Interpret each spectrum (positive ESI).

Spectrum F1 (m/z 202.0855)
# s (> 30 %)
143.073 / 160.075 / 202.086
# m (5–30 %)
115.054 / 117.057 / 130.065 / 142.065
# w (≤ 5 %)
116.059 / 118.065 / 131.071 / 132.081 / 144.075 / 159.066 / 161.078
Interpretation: [M+H]+ of C12H11NO2; best candidate, uncertain: quinolin-4-ylmethyl acetate, CC(=O)OCc1ccnc2ccccc12. Confidence 0.68. RT = 3.5 min.
Annotated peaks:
m/z 202.086 precursor
m/z 160.075 C10H10NO+ (C2H2O lost)
m/z 143.073 C10H9N+•
m/z 142.065 C10H8N+ (C2H4O2 lost)
m/z 132.081 C9H10N+ (C3H2O2 lost)
m/z 130.065 C9H8N+ (C3H4O2 lost)
m/z 118.065 C8H8N+ (C4H4O2 lost)
m/z 117.057 C8H7N+•
m/z 115.054 C9H7+ (C3H5NO2 lost)
Ranked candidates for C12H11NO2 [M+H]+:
quinolin-4-ylmethyl acetate, CC(=O)OCc1ccnc2ccccc12 0.68
not listed 0.32

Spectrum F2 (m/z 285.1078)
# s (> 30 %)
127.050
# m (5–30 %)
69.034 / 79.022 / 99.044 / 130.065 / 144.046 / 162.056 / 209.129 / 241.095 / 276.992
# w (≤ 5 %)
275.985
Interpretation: [M+H]+ of C12H16N2O6; best candidate, uncertain: 3'-O-Acetylthymidine, CC(=O)OC1CC(n2cc(C)c(=O)[nH]c2=O)OC1CO. Confidence 0.57. RT = 3.6 min.
Annotated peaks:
m/z 241.095 C11H15NO5+•
m/z 130.065 C9H8N+
m/z 127.050 C5H7N2O2+
m/z 99.044 C5H7O2+
m/z 69.034 C4H5O+
Ranked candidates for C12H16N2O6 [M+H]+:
3'-O-Acetylthymidine, CC(=O)OC1CC(n2cc(C)c(=O)[nH]c2=O)OC1CO 0.57
Cc1cn(C2CC(CC(=O)O)C(CO)O2)c(=O)[nH]c1=O 0.06
Cc1cn(C2OC3(CO)C(C)OC2C3O)c(=O)[nH]c1=O 0.03
not listed 0.34

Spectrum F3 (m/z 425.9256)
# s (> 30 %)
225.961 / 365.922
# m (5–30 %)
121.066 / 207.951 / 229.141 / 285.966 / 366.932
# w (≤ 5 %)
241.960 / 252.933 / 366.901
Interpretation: Reads as inorganic or metal-containing ion. Confidence 0.80. RT = 3.7 min

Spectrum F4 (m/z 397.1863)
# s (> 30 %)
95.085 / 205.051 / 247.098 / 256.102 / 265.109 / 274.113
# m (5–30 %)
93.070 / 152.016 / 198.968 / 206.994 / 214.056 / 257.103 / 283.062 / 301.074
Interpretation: Low-mass fragments fit 95.085 C7H11+, 93.070 C7H9+. No confident formula. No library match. RT = 3.9 min

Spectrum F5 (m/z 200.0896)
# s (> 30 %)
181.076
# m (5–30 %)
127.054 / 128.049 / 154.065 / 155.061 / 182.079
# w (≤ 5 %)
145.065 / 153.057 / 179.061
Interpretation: No confident formula. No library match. RT = 3.9 min

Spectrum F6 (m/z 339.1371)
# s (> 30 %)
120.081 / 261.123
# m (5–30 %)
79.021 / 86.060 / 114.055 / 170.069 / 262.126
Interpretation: Formula candidates: C16H23N2O4S+ (score 0.75, explains 97%). The first would be C16H22N2O4S as [M+H]+. Under C16H23N2O4S+: peaks explained: 261.123 C14H17N2O3+, 120.081 C8H10N+, 114.055 C5H8NO2+, 86.060 C4H8NO+, 79.021 C2H7OS+. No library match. RT = 4.0 min

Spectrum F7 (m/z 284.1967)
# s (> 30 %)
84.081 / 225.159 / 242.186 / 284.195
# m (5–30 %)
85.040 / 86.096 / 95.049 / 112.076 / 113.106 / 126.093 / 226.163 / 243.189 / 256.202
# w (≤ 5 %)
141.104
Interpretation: Ion C14H26N3O3+, likely [M+H]+ of C14H25N3O3; structure open. Confidence 0.71. RT = 4.0 min.
Annotated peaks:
m/z 284.195 precursor
m/z 256.202 C13H26N3O2+ (CO lost)
m/z 242.186 C12H24N3O2+ (C2H2O lost)
m/z 225.159 C12H21N2O2+ (C2H5NO lost)
m/z 113.106 C6H13N2+
m/z 112.076 C6H10NO+
m/z 95.049 C6H7O+
m/z 86.096 C5H12N+
m/z 85.040 C3H5N2O+
m/z 84.081 C5H10N+
Ranked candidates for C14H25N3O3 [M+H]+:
CC(=O)NCCCCC1NC(=O)C(CC(C)C)NC1=O (in silico) 0.13
not listed 0.87

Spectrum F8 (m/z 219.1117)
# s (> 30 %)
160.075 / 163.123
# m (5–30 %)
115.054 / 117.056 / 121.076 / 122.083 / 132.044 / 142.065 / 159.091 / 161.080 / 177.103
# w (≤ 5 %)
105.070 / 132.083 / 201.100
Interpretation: Losses from the precursor: C2H4O2 to 159.091. Low-mass fragments fit 163.123 C10H15N2+, 159.091 C10H11N2+, 142.065 C10H8N+, 121.076 C7H9N2+, 115.054 C9H7+. Possible markers: 159.091 (tryptophan immonium). No confident formula. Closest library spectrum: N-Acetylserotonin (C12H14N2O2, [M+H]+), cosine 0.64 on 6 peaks; too weak to name it. RT = 4.0 min

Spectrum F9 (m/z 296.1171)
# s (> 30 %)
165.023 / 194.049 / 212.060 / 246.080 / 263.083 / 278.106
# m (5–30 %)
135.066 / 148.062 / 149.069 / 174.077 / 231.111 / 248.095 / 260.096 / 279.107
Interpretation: Best ion formula, uncertain: C12H18N5O2S+. Confidence 0.81. RT = 4.1 min.
Annotated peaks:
m/z 278.106 C12H16N5OS+ (H2O lost)
m/z 263.083 C11H13N5OS+•
m/z 260.096 C12H14N5S+ (2 H2O lost)
m/z 246.080 C11H12N5S+ (CH6O2 lost)
m/z 231.111 C11H13N5O+•
m/z 212.060 C7H10N5OS+ (C5H8O lost)
m/z 194.049 C7H8N5S+
m/z 174.077 C8H8N5+
m/z 165.023 C6H5N4S+
m/z 149.069 C6H7N5+•
m/z 148.062 C6H6N5+
m/z 135.066 C6H7N4+

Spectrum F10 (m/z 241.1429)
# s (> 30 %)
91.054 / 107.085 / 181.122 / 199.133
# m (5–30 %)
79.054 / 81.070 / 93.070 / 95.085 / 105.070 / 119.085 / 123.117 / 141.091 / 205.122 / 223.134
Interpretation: Ion C13H21O4+, likely [M+H]+ of C13H20O4; structure open. Confidence 0.88. RT = 4.2 min.
Annotated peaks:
m/z 205.122 C13H17O2+ (2 H2O lost)
m/z 199.133 C11H19O3+ (C2H2O lost)
m/z 181.122 C11H17O2+ (C2H4O2 lost)
m/z 141.091 C8H13O2+
m/z 123.117 C9H15+
m/z 119.085 C9H11+
m/z 107.085 C8H11+
m/z 105.070 C8H9+
m/z 95.085 C7H11+
m/z 93.070 C7H9+
m/z 91.054 C7H7+
m/z 81.070 C6H9+
m/z 79.054 C6H7+

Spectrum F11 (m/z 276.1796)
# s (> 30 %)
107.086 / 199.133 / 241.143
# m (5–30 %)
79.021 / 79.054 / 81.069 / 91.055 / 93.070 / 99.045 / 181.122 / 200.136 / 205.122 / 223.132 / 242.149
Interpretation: Losses from the precursor: H2O + NH3 to 241.143. Low-mass fragments fit 107.086 C8H11+, 93.070 C7H9+, 91.055 C7H7+, 81.069 C6H9+. Formula candidates: C13H26NO5+ (score 0.45, explains 66%). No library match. RT = 4.2 min

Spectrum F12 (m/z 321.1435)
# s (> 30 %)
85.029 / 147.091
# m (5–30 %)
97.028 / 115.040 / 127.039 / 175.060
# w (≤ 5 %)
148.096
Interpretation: Ion C16H21N2O5+, likely [M+H]+ of C16H20N2O5; structure open. Class: Nucleoside and nucleotide analogues. Confidence 0.77. RT = 4.3 min.
Annotated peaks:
m/z 175.060 C7H11O5+
m/z 147.091 C9H11N2+
m/z 127.039 C6H7O3+
m/z 115.040 C5H7O3+
m/z 97.028 C5H5O2+
m/z 85.029 C4H5O2+
Ranked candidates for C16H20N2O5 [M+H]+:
CC(=O)OC1C(O)C(CO)OC1n1cnc2cc(C)c(C)cc21 (in silico) 0.13
not listed 0.87

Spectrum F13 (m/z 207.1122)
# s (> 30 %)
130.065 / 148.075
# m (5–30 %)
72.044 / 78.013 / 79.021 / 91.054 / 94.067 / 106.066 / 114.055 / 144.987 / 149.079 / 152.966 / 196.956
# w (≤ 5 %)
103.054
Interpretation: Ion C11H15N2O2+, likely [M+H]+ of C11H14N2O2; structure open. Confidence 0.86. RT = 4.3 min.
Annotated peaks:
m/z 148.075 C9H10NO+ (C2H5NO lost)
m/z 130.065 C9H8N+ (C2H7NO2 lost)
m/z 114.055 C5H8NO2+ (C6H7N lost)
m/z 106.066 C7H8N+
m/z 103.054 C8H7+
m/z 91.054 C7H7+
m/z 72.044 C3H6NO+
Ranked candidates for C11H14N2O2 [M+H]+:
N-Acetylkynuramine, CC(=O)NCCC(=O)c1ccccc1N 0.45
not listed 0.55

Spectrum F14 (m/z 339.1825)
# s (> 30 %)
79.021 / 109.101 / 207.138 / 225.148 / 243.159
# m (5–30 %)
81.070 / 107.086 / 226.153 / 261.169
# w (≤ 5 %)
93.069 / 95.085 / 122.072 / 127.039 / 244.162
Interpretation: Formula candidates: C15H31O6S+ (score 0.51, explains 83%). The first would be C15H30O6S as [M+H]+. Under C15H31O6S+: assigned ions: 261.169 C13H25O5+, 243.159 C13H23O4+, 225.148 C13H21O3+, 207.138 C13H19O2+, 127.039 C6H7O3+, 109.101 C8H13+, 107.086 C8H11+, 95.085 C7H11+, 93.069 C7H9+, 81.070 C6H9+, 79.021 C2H7OS+. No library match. RT = 4.4 min

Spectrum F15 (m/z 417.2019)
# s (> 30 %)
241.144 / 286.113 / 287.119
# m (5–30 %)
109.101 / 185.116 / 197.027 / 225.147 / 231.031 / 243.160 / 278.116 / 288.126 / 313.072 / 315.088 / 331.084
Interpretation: Low-mass fragments fit 109.101 C8H13+. No confident formula. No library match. RT = 4.4 min

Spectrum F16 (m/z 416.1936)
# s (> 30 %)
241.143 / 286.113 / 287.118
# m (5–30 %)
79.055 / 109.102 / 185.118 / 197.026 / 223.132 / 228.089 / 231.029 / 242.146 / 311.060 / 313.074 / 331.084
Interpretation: Low-mass fragments fit 79.055 C6H7+. No confident formula. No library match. RT = 4.4 min

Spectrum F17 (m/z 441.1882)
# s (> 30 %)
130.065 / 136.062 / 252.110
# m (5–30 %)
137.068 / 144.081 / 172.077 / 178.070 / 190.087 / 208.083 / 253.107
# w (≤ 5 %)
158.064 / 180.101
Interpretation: Ion C21H25N6O5+, likely [M+H]+ of C21H24N6O5; structure open. Confidence 0.71. RT = 4.5 min.
Annotated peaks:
m/z 253.107 C13H17O5+
m/z 252.110 C10H14N5O3+
m/z 208.083 C8H10N5O2+
m/z 190.087 C11H12NO2+
m/z 180.101 C10H14NO2+
m/z 178.070 C6H12NO5+
m/z 144.081 C10H10N+
m/z 136.062 C5H6N5+
m/z 130.065 C9H8N+

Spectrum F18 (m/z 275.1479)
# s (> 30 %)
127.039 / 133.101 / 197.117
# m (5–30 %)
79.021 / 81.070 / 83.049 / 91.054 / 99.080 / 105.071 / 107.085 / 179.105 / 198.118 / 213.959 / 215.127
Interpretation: Low-mass fragments fit 133.101 C10H13+, 127.039 C6H7O3+, 107.085 C8H11+, 91.054 C7H7+, 83.049 C5H7O+, 81.070 C6H9+. No confident formula. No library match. RT = 4.5 min

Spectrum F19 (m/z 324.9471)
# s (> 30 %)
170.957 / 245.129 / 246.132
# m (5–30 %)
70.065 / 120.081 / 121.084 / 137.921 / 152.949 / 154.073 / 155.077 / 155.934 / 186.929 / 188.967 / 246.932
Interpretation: Reads as inorganic or metal-containing ion. A better scan would help confirm this. Confidence 0.77. RT = 4.6 min

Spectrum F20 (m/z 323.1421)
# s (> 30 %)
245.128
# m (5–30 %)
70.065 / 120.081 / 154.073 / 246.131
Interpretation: Formula candidates: C16H23N2O3S+ (score 0.86, explains 92%). The first would be C16H22N2O3S as [M+H]+. Under C16H23N2O3S+: main product ions: 245.128 C14H17N2O2+, 120.081 C8H10N+, 70.065 C4H8N+. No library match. RT = 4.6 min

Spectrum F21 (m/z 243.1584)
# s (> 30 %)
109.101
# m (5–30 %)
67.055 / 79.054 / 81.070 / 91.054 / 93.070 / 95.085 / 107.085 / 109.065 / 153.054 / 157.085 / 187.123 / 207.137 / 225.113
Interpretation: Ion C13H23O4+, likely [M+H]+ of C13H22O4; structure open. Confidence 0.87. RT = 4.7 min.
Annotated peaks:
m/z 207.137 C13H19O2+ (2 H2O lost)
m/z 157.085 C8H13O3+ (C5H10O lost)
m/z 109.101 C8H13+
m/z 109.065 C7H9O+
m/z 107.085 C8H11+
m/z 95.085 C7H11+
m/z 93.070 C7H9+
m/z 91.054 C7H7+
m/z 81.070 C6H9+
m/z 79.054 C6H7+
m/z 67.055 C5H7+

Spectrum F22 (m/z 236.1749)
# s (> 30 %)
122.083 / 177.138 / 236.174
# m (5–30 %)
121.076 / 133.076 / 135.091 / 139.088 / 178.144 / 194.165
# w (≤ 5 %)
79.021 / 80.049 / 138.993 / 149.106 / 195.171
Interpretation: Best ion formula, uncertain: C13H22N3O+. Confidence 0.68. RT = 4.7 min.
Annotated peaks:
m/z 236.174 precursor
m/z 194.165 C11H20N3+ (C2H2O lost)
m/z 177.138 C11H17N2+ (C2H5NO lost)
m/z 135.091 C8H11N2+
m/z 133.076 C8H9N2+
m/z 122.083 C7H10N2+•
m/z 121.076 C7H9N2+
m/z 80.049 C5H6N+

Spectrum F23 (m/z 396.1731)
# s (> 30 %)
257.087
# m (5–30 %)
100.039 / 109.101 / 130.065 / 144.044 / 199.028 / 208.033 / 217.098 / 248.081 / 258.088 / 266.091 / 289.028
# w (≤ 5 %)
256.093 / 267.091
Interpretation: Low-mass fragments fit 130.065 C9H8N+, 109.101 C8H13+, 100.039 C4H6NO2+. Possible markers: 130.065 (indole methylene). No confident formula. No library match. RT = 4.7 min

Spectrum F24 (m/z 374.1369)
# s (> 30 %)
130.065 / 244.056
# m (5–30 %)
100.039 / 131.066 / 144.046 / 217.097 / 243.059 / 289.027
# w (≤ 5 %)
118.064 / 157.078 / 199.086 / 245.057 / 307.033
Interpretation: Low-mass fragments fit 130.065 C9H8N+, 100.039 C4H6NO2+. Possible markers: 130.065 (indole methylene). Formula candidates: C15H24N3O6S+ (score 0.10, explains 70%). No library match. RT = 4.7 min

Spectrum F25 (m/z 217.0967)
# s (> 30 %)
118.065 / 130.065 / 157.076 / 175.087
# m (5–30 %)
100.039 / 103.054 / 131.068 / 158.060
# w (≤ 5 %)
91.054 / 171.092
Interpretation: [M+H]+ of C12H12N2O2, probably N-Acetyl-beta-oxotryptamine, CC(=O)NCC(=O)c1c[nH]c2ccccc12. Class: Indoles and derivatives. Confidence 0.71. RT = 4.7 min.
Annotated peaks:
m/z 175.087 C10H11N2O+ (C2H2O lost)
m/z 158.060 C10H8NO+ (piece *CC(=O)c1c[nH]c2ccccc12)
m/z 157.076 C10H9N2+ (C2H4O2 lost)
m/z 130.065 C9H8N+ indolylmethyl (quinolinium)
m/z 118.065 C8H8N+ (piece *c1c[nH]c2ccccc12)
m/z 103.054 C8H7+
m/z 100.039 C4H6NO2+ (piece *C(=O)CNC(C)=O)
m/z 91.054 C7H7+
Ranked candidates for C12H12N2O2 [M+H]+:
N-Acetyl-beta-oxotryptamine, CC(=O)NCC(=O)c1c[nH]c2ccccc12 0.71
N-[(1S)-1-(1H-indol-3-yl)-2-oxoethyl]acetamide, CC(=O)NC(C=O)c1c[nH]c2ccccc12 0.04
not listed 0.25

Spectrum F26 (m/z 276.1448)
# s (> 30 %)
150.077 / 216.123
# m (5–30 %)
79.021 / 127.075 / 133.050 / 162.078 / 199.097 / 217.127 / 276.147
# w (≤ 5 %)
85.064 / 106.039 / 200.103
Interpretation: Losses from the precursor: C2H4O2 to 216.123. Formula candidates: C12H22NO6+ (score 0.21, explains 55%). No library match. RT = 4.7 min

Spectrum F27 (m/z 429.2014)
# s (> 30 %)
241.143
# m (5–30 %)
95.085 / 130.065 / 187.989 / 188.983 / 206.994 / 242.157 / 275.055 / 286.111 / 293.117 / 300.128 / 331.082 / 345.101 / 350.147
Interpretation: Low-mass fragments fit 130.065 C9H8N+, 95.085 C7H11+. Possible markers: 130.065 (indole methylene). No confident formula. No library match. RT = 4.9 min

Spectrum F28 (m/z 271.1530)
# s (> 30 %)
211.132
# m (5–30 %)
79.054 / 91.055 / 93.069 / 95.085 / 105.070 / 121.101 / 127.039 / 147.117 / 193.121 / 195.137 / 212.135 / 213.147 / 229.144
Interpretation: Ion C14H23O5+, likely [M+H]+ of C14H22O5; structure open. Confidence 0.83. RT = 4.9 min.
Annotated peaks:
m/z 229.144 C12H21O4+ (C2H2O lost)
m/z 211.132 C12H19O3+ (C2H4O2 lost)
m/z 195.137 C12H19O2+ (C2H4O3 lost)
m/z 147.117 C11H15+
m/z 127.039 C6H7O3+
m/z 121.101 C9H13+
m/z 105.070 C8H9+
m/z 95.085 C7H11+
m/z 93.069 C7H9+
m/z 91.055 C7H7+
m/z 79.054 C6H7+

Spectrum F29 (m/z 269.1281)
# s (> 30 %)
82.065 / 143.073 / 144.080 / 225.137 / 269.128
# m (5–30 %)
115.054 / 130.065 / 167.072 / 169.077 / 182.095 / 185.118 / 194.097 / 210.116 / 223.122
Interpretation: Ion C16H17N2O2+, likely [M+H]+ of C16H16N2O2; structure open. Confidence 0.87. RT = 4.9 min.
Annotated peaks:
m/z 269.128 precursor
m/z 210.116 C14H14N2+•
m/z 194.097 C14H12N+ (C2H5NO2 lost)
m/z 169.077 C11H9N2+
m/z 144.080 C10H10N+
m/z 143.073 C10H9N+•
m/z 130.065 C9H8N+
m/z 115.054 C9H7+
m/z 82.065 C5H8N+

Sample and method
Species: Streptomyces coelicolor
Acquired on: ESI-qQTOF Impact II
Preparation in this study: Ethyl acetate extraction of 100 ml cultures, resuspended in DMSO; UPLC BEH C18 with water/acetonitrile gradient, Bruker Impact II qTOF, positive mode, data-dependent MS/MS.
Medium: A1 medium
Method: positive mode LC-MS/MS
Strain: M1146
Genotype: host without cluster
Extract: ethyl acetate crude extract
Data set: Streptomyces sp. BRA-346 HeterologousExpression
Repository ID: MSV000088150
